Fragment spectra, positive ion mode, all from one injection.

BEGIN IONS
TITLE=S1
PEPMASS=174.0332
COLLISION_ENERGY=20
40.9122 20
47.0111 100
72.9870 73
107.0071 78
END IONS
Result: Reads as inorganic or metal-containing ion. This scan alone may not settle the call. Retention time: 26.0 min.

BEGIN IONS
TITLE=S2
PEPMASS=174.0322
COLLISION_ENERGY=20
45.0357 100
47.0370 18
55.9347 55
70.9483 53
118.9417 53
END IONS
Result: Reads as inorganic or metal-containing ion. This scan alone may not settle the call. Retention time: 26.0 min.

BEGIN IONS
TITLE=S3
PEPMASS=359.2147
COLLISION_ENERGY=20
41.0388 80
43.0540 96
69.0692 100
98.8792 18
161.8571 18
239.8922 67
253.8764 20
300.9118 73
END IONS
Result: Fragments with one fitting formula: 69.0692 C5H9+, 43.0540 C3H7+, 41.0388 C3H5+. Retention time: 26.1 min.

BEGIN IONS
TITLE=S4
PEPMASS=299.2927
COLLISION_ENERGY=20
45.0324 100 C2H5O+
67.0544 44 C5H7+
177.9912 7
234.0929 7
END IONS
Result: Ion formula C19H39O2+; adduct and structure open. This scan alone may not settle the call. Retention time: 26.0 min.
Possible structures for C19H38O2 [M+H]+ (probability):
- 0.27 Methyl stearate, CCCCCCCCCCCCCCCCCC(=O)OC
- 0.14 FA 19:0, CCCCCCCCCCCCCCCCCCC(=O)O
- 0.04 Ethyl heptadecanoate, CCCCCCCCCCCCCCCCC(=O)OCC
- 0.55 other

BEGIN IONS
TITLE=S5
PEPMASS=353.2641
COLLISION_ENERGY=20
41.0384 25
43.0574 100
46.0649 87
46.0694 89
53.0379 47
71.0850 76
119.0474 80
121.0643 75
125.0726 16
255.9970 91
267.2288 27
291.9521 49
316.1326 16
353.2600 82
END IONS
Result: Fragments with one fitting formula: 121.0643 C8H9O+, 71.0850 C5H11+, 53.0379 C4H5+, 46.0649 C2H8N+, 41.0384 C3H5+. Retention time: 26.0 min.

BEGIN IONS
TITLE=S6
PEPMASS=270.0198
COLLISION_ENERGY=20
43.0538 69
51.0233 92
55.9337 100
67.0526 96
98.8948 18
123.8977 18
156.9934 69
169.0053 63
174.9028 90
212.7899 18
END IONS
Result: Fragments with one fitting formula: 51.0233 C4H3+, 43.0538 C3H7+. Retention time: 26.1 min.

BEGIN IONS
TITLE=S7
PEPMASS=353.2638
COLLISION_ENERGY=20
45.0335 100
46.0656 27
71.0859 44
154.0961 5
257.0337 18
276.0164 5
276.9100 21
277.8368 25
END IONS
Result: Fragments with one fitting formula: 46.0656 C2H8N+, 45.0335 C2H5O+. Retention time: 26.0 min.

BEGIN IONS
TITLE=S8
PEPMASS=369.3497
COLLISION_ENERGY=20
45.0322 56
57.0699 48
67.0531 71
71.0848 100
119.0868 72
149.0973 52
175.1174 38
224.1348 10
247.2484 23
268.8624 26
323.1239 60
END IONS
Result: Tentative composition C27H45+. The spectrum may be mixed. Retention time: 26.0 min.

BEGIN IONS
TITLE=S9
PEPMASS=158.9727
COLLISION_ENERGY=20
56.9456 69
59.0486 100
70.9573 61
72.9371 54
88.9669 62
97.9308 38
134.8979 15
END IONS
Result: Reads as inorganic or metal-containing ion. Retention time: 26.1 min.

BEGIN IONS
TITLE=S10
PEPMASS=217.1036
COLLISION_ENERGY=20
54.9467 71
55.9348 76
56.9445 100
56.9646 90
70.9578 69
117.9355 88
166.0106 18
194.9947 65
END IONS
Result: Reads as inorganic or metal-containing ion. This scan alone may not settle the call. Retention time: 26.0 min.

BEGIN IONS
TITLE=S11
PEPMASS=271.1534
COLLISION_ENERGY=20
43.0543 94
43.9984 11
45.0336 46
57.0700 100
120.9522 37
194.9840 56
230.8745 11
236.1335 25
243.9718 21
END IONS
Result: Fragments with one fitting formula: 57.0700 C4H9+, 45.0336 C2H5O+, 43.0543 C3H7+. Retention time: 26.0 min.

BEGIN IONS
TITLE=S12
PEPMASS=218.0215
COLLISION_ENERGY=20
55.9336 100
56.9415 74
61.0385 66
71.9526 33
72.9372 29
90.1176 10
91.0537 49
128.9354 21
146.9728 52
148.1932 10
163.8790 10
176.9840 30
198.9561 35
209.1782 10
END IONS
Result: Reads as inorganic or metal-containing ion. Retention time: 26.0 min.

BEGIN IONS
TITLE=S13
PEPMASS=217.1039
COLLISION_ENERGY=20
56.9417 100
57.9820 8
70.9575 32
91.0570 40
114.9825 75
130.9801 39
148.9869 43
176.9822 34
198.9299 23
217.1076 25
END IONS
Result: Reads as inorganic or metal-containing ion. This scan alone may not settle the call. Retention time: 26.0 min.

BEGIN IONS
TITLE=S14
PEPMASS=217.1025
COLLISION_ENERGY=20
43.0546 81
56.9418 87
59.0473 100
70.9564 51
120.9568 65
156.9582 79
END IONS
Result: Reads as inorganic or metal-containing ion. This scan alone may not settle the call. Retention time: 26.1 min.

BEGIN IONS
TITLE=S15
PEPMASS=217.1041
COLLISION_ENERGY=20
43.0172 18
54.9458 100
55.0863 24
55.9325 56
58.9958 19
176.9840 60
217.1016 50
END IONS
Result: Reads as inorganic or metal-containing ion. This scan alone may not settle the call. Retention time: 26.1 min.

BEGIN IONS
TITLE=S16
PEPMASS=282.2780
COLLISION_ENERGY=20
45.0335 100 C2H5O+
48.0514 5
51.0055 5
69.0702 19 C5H9+
83.0851 31 C6H11+ (loss of C12H25NO)
135.1169 24 C10H15+ (loss of C8H21NO)
136.9484 22
221.0330 35
224.0058 18
282.2819 24
END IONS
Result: Tentative composition C18H36NO+. Retention time: 26.0 min.

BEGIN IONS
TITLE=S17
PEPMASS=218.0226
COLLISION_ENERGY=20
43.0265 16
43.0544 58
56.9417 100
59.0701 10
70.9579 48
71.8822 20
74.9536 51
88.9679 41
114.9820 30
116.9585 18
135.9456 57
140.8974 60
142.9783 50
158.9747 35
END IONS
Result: Reads as inorganic or metal-containing ion. Retention time: 26.0 min.

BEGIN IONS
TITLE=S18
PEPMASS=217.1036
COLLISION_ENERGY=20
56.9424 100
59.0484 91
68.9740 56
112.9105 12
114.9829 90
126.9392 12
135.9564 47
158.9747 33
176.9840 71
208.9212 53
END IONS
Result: Reads as inorganic or metal-containing ion. This scan alone may not settle the call. Retention time: 26.1 min.

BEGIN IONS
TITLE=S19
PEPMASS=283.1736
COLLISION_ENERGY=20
41.0392 18 C3H5+
43.0177 30 C2H3O+
43.0541 40 C3H7+
45.0336 100 C2H5O+
55.0559 31
57.0688 25 C4H9+
69.0728 18
71.0850 18 C5H11+
111.1144 29
115.8893 4
122.1018 19
165.1491 6
238.9757 4
279.8788 4
END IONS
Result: Tentatively Hexaethylene glycol, OCCOCCOCCOCCOCCOCCO (C12H26O7, [M+H]+). This spectrum alone may not be enough to confirm it. Retention time: 26.0 min.
Possible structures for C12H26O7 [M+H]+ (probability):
- 0.55 Hexaethylene glycol, OCCOCCOCCOCCOCCOCCO
- 0.45 other

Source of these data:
Organism or sample type: Homo sapiens
Instrument: Bruker TIMS tof MS
Study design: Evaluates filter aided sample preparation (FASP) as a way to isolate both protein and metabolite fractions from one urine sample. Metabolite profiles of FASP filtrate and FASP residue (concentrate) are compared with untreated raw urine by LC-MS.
Extract: FASP residue (concentrate)
Material: urine
Run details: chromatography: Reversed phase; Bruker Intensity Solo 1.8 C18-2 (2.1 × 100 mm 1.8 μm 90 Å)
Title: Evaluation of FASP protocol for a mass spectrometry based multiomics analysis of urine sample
